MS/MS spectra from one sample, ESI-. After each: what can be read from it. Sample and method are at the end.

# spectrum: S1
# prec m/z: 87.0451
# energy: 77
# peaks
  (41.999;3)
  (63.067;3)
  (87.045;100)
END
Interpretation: Tentative composition C4H7O2-. This scan alone may not settle the call. The spectrum may be mixed. Retention 650 s.

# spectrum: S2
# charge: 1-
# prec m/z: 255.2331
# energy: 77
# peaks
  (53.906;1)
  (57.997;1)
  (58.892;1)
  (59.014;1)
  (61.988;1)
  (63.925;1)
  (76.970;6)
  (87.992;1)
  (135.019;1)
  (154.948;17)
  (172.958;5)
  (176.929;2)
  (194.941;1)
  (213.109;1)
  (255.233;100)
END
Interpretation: The ion is C16H31O2-. Retention 649 s.

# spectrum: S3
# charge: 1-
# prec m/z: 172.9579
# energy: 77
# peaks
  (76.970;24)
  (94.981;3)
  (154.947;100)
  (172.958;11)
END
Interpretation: Reads as inorganic or metal-containing ion. Retention 650 s.

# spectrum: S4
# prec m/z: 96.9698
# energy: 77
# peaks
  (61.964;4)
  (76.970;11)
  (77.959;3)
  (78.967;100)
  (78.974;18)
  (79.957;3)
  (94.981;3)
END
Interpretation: Reads as inorganic or metal-containing ion. The spectrum may be mixed. Retention 649 s.

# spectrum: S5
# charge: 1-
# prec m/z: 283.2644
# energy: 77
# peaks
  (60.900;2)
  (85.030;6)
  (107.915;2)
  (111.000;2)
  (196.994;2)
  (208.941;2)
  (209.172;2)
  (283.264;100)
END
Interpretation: Tentative composition C18H35O2-. Retention 650 s.

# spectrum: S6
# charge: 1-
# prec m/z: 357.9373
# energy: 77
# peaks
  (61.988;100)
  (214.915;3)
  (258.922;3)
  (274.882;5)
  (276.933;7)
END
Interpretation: Tentative formulas, best first: C12H6BrFNO6- 0.17. Retention 648 s.

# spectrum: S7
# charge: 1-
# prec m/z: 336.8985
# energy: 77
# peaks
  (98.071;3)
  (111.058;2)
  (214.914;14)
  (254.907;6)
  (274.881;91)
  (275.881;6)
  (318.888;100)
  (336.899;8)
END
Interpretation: Reads as inorganic or metal-containing ion. Retention 648 s.

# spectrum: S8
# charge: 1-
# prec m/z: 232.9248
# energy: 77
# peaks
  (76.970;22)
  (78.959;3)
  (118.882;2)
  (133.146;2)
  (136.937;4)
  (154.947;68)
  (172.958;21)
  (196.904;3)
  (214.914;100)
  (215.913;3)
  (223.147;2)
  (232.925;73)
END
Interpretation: Reads as inorganic or metal-containing ion. The spectrum may be mixed. Retention 650 s.

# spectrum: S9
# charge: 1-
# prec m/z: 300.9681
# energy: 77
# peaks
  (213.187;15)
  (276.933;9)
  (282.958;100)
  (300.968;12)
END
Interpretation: Reads as inorganic or metal-containing ion. This scan alone may not settle the call. Retention 648 s.

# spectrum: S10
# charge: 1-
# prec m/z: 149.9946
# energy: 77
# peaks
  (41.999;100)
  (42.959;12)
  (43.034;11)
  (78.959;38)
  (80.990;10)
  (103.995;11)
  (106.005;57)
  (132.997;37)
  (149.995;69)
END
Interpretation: Likely formula C5HN3O3 ([M-H]-, ion C5N3O3-). Retention 648 s.

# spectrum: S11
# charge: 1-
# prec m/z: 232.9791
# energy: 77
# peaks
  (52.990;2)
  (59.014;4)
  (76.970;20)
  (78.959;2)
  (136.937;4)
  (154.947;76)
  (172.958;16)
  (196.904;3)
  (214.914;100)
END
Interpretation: Reads as inorganic or metal-containing ion. Retention 649 s.

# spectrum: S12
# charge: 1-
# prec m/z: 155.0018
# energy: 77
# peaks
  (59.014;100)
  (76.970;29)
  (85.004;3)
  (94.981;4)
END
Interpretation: Tentative composition C3H7O5S-. The call may need more than this one scan. Retention 650 s.
Chance of each structure for C3H8O5S [M-H]-: LLQ, O=S(=O)(O)CC(O)CO (45%); 2,2-dihydroxypropane-1-sulfonic acid, CC(O)(O)CS(=O)(=O)O (3%); other (52%)
Peak formulas, by exact mass: 76.970: CHO2S-; 59.014: C2H3O2-

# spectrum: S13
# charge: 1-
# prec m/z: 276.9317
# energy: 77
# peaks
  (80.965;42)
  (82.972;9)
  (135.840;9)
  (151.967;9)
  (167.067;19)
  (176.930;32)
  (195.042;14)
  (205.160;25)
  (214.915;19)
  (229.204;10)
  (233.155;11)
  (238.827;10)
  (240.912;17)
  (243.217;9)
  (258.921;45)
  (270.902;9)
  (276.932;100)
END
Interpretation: Reads as inorganic or metal-containing ion. Retention 649 s.

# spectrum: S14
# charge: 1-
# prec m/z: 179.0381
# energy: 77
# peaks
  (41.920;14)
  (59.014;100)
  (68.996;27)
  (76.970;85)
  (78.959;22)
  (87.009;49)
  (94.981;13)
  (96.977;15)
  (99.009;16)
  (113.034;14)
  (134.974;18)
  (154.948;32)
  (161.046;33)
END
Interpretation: Tentative formulas, best first: C6H11O4S- 0.53. Top candidate: [M-H]- of C6H12O4S. If C6H11O4S-: fragment formulas: 99.009 C4H3O3-, 94.981 CH3O3S-, 87.009 C3H3O3-, 76.970 CHO2S-, 59.014 C2H3O2-. Retention 648 s.

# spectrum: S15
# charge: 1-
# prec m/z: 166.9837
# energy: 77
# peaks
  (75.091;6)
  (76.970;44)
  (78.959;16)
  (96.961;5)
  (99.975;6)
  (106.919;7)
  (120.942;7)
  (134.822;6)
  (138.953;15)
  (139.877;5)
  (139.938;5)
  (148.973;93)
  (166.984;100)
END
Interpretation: Reads as inorganic or metal-containing ion. Retention 649 s.

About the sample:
Organism or sample type: Mus musculus
Instrument: Thermo orbitrap exploris 240
Treatment: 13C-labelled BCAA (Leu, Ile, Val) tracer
Genotype: control (empty vector)
Material: differentiated brown adipocytes
Time: 24 h
Run details: Cell; chromatography: HILIC; ACQUITY UPLC BEH Amide (100 × 2.1mm, 1.7um)
Study: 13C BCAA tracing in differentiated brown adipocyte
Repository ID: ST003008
